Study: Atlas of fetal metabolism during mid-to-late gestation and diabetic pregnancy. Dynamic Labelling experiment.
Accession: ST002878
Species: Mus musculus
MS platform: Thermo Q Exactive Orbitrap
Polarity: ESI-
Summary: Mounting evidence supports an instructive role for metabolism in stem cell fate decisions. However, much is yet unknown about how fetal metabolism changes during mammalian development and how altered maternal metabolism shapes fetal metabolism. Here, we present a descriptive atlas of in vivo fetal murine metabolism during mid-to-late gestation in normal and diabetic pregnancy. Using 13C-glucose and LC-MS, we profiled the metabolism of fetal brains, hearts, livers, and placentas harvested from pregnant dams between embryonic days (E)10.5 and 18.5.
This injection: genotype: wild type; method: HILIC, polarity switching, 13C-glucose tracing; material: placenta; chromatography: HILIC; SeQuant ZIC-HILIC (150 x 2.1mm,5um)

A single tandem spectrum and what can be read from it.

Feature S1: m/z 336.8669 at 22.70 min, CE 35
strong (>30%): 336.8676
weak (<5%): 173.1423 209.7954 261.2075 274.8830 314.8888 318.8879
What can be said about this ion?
Reads as inorganic or metal-containing ion.
